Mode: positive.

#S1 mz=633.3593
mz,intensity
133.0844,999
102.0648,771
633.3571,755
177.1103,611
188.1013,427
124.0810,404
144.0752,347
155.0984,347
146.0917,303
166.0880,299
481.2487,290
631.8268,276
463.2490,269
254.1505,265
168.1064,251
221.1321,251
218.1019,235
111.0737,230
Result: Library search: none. No confident formula. By mass alone: 144.0752 C5H10N3O2+, 102.0648 C3H8N3O+. It comes off at 355 s.

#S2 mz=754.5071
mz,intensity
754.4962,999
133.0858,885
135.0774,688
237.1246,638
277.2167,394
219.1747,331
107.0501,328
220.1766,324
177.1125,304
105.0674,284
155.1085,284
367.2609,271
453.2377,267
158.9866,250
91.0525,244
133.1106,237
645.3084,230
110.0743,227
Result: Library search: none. No confident formula. By mass alone: 107.0501 C7H7O+. It comes off at 645 s.

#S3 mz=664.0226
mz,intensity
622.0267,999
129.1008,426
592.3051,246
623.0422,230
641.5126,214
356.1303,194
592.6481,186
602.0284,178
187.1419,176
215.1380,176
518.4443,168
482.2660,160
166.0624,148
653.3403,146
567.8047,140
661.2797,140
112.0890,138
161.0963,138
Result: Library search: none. No confident formula. It comes off at 193 s.

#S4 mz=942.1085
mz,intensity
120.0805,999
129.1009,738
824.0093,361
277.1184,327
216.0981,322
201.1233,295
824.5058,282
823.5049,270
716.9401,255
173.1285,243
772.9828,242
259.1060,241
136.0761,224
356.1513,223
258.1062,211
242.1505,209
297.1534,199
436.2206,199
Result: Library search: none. No confident formula. By mass alone: 136.0761 C8H10NO+, 120.0805 C8H10N+. It comes off at 417 s.

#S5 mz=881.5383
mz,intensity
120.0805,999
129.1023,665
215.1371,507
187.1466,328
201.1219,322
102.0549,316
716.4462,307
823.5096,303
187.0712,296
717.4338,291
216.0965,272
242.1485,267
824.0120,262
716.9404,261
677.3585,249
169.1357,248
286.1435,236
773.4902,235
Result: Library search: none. No confident formula. By mass alone: 120.0805 C8H10N+, 102.0549 C4H8NO2+. It comes off at 427 s.

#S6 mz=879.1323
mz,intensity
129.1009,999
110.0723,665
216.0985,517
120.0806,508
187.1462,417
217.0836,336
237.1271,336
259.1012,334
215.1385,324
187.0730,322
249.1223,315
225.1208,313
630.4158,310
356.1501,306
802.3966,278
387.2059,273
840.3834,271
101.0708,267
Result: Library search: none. No confident formula. By mass alone: 120.0806 C8H10N+, 101.0708 C4H9N2O+. It comes off at 429 s.

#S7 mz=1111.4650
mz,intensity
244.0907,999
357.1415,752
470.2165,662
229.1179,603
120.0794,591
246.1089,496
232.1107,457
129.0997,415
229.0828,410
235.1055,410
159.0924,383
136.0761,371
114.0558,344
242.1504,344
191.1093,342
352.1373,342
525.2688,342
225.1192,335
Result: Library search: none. No confident formula. By mass alone: 136.0761 C8H10NO+, 114.0558 C5H8NO2+. It comes off at 429 s.

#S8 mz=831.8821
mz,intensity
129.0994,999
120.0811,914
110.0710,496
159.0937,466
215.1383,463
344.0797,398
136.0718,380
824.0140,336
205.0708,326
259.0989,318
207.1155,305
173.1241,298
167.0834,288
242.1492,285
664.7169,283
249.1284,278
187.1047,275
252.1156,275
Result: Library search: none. No confident formula. By mass alone: 120.0811 C8H10N+. It comes off at 460 s.

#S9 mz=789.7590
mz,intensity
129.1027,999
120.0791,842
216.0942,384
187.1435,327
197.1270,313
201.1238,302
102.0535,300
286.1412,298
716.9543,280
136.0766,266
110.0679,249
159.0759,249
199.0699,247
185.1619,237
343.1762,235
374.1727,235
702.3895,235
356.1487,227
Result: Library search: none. No confident formula. By mass alone: 136.0766 C8H10NO+, 129.1027 C6H13N2O+, 102.0535 C4H8NO2+. It comes off at 402 s.

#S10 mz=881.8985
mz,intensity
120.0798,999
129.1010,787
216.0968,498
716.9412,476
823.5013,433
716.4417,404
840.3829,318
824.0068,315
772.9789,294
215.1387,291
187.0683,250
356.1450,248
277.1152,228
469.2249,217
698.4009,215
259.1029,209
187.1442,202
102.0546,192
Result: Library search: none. No confident formula. By mass alone: 102.0546 C4H8NO2+. It comes off at 406 s.

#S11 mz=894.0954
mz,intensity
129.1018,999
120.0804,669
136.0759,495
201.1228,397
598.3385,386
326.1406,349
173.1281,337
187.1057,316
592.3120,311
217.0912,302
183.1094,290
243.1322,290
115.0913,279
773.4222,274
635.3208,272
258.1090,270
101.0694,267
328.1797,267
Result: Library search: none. No confident formula. By mass alone: 120.0804 C8H10N+, 101.0694 C4H9N2O+. It comes off at 400 s.

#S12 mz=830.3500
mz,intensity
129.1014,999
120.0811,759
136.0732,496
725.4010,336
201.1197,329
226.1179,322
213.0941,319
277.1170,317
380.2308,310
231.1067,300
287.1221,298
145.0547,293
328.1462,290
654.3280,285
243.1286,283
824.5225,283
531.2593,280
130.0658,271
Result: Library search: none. No confident formula. By mass alone: 130.0658 C9H8N+, 120.0811 C8H10N+. It comes off at 453 s.

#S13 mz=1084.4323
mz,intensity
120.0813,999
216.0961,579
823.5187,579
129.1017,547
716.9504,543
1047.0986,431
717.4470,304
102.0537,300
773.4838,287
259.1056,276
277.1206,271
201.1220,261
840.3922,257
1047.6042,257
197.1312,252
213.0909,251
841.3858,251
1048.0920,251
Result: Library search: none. No confident formula. By mass alone: 120.0813 C8H10N+, 102.0537 C4H8NO2+. It comes off at 413 s.

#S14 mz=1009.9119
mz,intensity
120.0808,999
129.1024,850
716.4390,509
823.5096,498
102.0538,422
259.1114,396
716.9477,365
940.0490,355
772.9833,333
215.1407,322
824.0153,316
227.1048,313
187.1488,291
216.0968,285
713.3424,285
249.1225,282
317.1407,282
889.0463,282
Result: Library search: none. No confident formula. By mass alone: 120.0808 C8H10N+, 102.0538 C4H8NO2+. It comes off at 414 s.

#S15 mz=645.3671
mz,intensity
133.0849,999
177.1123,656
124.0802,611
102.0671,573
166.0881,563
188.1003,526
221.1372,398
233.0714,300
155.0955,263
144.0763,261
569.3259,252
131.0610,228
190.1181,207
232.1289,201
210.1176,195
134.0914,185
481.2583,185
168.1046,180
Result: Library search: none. No confident formula. It comes off at 385 s.

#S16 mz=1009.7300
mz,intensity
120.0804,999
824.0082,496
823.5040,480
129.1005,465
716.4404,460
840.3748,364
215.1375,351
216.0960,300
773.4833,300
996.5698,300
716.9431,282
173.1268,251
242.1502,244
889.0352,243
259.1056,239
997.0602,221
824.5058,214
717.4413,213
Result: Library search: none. No confident formula. By mass alone: 120.0804 C8H10N+. It comes off at 401 s.

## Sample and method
Organism: Homo sapiens
Acquired on: maXis
Method: aqueous extract, maXis
Material: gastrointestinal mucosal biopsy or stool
Project: Human dataset
